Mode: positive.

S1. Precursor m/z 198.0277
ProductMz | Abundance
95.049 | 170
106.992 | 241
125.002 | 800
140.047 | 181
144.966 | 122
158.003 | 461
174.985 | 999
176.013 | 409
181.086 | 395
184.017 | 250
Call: No confident formula. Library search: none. RT 1.3 min.

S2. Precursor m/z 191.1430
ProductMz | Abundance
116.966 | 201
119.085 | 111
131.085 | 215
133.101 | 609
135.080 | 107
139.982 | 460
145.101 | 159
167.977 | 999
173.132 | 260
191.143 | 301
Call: The ion is C13H19O+. RT 2.9 min.

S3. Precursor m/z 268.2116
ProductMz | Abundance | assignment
59.049 | 583 | C3H7O+
89.060 | 674 | C4H9O2+
95.086 | 335 | C7H11+
103.075 | 413 | C5H11O2+
209.116 | 465 | 
216.891 | 415 | 
223.154 | 999 | C10H23O5+
234.902 | 415 | 
244.886 | 980 | 
251.126 | 303 | 
Call: Likely formula C12H26O5 ([M+NH4]+, ion C12H30NO5+). RT 1.9 min.

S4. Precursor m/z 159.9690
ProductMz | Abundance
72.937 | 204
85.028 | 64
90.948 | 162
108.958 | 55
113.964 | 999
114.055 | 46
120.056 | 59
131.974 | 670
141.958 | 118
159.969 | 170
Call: Likely iron adduct ion: FeC3H6NO3+. RT 0.2 min.

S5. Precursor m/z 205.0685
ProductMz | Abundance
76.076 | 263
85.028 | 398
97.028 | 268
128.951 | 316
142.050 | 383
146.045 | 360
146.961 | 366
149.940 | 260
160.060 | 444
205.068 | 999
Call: Low-mass fragments fit 160.060 C6H10NO4+, 146.045 C5H8NO4+. No confident formula. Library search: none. RT 0.4 min.

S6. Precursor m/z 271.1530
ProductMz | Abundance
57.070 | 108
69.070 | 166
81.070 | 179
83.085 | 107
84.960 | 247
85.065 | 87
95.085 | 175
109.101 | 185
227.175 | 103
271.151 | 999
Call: Mass differences fit C6H10O5 to 109.101. Low-mass fragments fit 109.101 C8H13+, 95.085 C7H11+, 85.065 C5H9O+, 83.085 C6H11+, 81.070 C6H9+, 69.070 C5H9+, 57.070 C4H9+. No confident formula. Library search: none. RT 1.0 min.

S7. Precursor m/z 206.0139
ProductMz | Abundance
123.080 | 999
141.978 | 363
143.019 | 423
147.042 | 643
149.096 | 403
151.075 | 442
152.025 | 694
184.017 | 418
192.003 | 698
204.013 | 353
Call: No confident formula. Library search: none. RT 1.2 min.

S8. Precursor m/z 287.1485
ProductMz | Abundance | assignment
69.034 | 68 | C4H5O+
81.070 | 36 | 
113.060 | 999 | C6H9O2+
125.060 | 33 | 
153.055 | 46 | C8H9O3+
177.067 | 206 | 
185.081 | 121 | C9H13O4+
234.990 | 38 | 
254.090 | 35 | 
271.165 | 34 | 
Call: Tentatively C=C(C)C(=O)OCCOCCOCCOC(=O)C(=C)C (C14H22O6, [M+H]+). RT 1.5 min.
Structure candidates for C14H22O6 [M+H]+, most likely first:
C=C(C)C(=O)OCCOCCOCCOC(=O)C(=C)C, p=0.56
not listed, p=0.44

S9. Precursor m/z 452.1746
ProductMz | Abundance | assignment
73.028 | 255 | C3H5O2+
85.028 | 316 | C4H5O2+
97.028 | 356 | C5H5O2+
115.039 | 328 | C5H7O3+
123.044 | 492 | C7H7O2+
133.049 | 268 | C5H9O4+
139.039 | 999 | C7H7O3+
141.054 | 426 | C7H9O3+
165.054 | 297 | C9H9O3+
271.118 | 477 | C13H19O6+
Call: Tentatively COc1cc(OC2OC(COC3OCC(O)(CO)C3O)C(O)C(O)C2O)ccc1O or a related isomer (C18H26O12, [M+NH4]+). RT 0.5 min.

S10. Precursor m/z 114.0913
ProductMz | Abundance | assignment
68.050 | 25 | C4H6N+
69.034 | 71 | C4H5O+
69.070 | 112 | C5H9+
72.937 | 119 | 
79.054 | 48 | C6H7+
90.948 | 69 | 
96.081 | 42 | C6H10N+
97.065 | 32 | C6H9O+
108.958 | 25 | 
114.091 | 999 | precursor
Call: Likely formula C6H11NO ([M+H]+, ion C6H12NO+). RT 1.3 min.
Structure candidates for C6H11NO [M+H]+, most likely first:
Caprolactam, OC1=NCCCCC1, p=0.25
3-iminohexan-2-one, CCCC(=N)C(C)=O, p=0.05
not listed, p=0.70

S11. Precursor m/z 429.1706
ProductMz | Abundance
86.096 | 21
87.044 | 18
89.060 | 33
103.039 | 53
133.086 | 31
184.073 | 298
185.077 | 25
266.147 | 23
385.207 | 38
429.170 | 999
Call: Low-mass fragments fit 133.086 C6H13O3+, 103.039 C4H7O3+, 89.060 C4H9O2+, 87.044 C4H7O2+, 86.096 C5H12N+. No confident formula. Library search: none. RT 2.7 min.

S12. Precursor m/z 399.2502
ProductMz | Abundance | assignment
55.054 | 282 | C4H7+
57.070 | 999 | C4H9+
83.085 | 327 | C6H11+
101.096 | 474 | C6H13O+
140.068 | 231 | 
167.070 | 391 | C9H11O3+
199.073 | 862 | C6H16O5P+
299.162 | 438 | C12H28O6P+
359.001 | 237 | 
367.026 | 338 | 
Call: Tentatively Tri(butoxyethyl)phosphate, CCCCOCCOP(=O)(OCCOCCCC)OCCOCCCC (C18H39O7P, [M+H]+). RT 1.0 min.
Structure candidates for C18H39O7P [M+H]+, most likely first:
Tri(butoxyethyl)phosphate, CCCCOCCOP(=O)(OCCOCCCC)OCCOCCCC, p=0.62
tris[2-(2-methylpropoxy)ethyl] phosphate, CC(C)COCCOP(=O)(OCCOCC(C)C)OCCOCC(C)C, p=0.06
tris(2-butan-2-yloxyethyl) phosphate, CCC(C)OCCOP(=O)(OCCOC(C)CC)OCCOC(C)CC, p=0.03
not listed, p=0.29

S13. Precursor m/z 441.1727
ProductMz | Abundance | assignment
123.044 | 27 | C7H7O2+
140.068 | 112 | 
185.041 | 21 | C6H10NaO5+
204.076 | 21 | C10H13NaO3+•
239.036 | 43 | C5H12NaO9+
253.052 | 17 | C6H14NaO9+
271.059 | 25 | 
279.068 | 34 | C8H16NaO9+
297.078 | 28 | 
441.171 | 999 | precursor
Call: Likely formula C19H30O10 ([M+Na]+, ion C19H30NaO10+). This scan alone may not settle the call. RT 2.5 min.

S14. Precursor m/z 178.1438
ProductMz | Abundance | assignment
59.049 | 59 | C3H7O+
73.028 | 56 | C3H5O2+
86.060 | 49 | C4H8NO+
102.091 | 86 | C5H12NO+
118.086 | 140 | C5H12NO2+
119.049 | 47 | 
132.065 | 160 | 
147.044 | 122 | 
161.060 | 58 | 
178.144 | 999 | precursor
Call: Likely formula C8H20NO3 ([M]+, ion C8H20NO3+). RT 0.3 min.
Structure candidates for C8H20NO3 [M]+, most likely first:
bis(2-hydroxyethyl)-(3-hydroxypropyl)-methylazanium, C[N+](CCO)(CCO)CCCO, p=0.15
not listed, p=0.85

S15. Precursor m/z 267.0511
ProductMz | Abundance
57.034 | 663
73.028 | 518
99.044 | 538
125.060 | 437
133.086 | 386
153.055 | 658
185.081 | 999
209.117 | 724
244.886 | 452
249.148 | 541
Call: Low-mass fragments fit 153.055 C8H9O3+, 133.086 C6H13O3+, 125.060 C7H9O2+, 99.044 C5H7O2+, 73.028 C3H5O2+, 57.034 C3H5O+. No confident formula. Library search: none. RT 2.3 min.

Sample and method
Source given for the study: built environment
Instrument: Q Exactive
This injection: method: C18 positive ESI Q Exactive Plus; setting: research building; extract: 50% ethanol; surface location: 2nd floor west lounge; material: cloth surface swab
Dataset: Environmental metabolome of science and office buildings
